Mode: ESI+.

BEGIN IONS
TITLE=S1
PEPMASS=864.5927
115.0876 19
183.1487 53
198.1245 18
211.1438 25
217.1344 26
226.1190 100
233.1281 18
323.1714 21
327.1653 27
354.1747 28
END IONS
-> No confident match or formula. Retention 5.1 min.

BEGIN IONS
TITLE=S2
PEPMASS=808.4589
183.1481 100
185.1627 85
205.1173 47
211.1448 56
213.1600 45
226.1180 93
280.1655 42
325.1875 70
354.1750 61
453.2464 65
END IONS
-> No annotation. Retention 4.6 min.

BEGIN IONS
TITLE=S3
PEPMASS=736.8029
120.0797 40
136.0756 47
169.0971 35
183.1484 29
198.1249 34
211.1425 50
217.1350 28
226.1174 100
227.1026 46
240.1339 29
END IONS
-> Small ions: 169.0971 C8H13N2O2+, 136.0756 C8H10NO+. Possible markers: 136.0756 (tyrosine immonium). Retention 4.8 min.

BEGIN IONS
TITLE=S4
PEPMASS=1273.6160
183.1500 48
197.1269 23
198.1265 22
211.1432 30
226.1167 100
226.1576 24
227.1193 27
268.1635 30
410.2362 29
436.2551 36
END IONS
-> Unknown. Retention 5.1 min.

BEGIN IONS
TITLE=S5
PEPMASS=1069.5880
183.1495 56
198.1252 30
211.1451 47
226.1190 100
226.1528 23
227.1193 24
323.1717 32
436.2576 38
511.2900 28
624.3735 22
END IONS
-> Unknown. Retention 5.4 min.

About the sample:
Source: Homo sapiens
Mass spectrometer: maXis
Method: positive ESI, C18 RP-UPLC, maXis Impact, 10 uL injection
Material: breast milk
Clinical group: healthy
Extract: methanol-water (4:1)
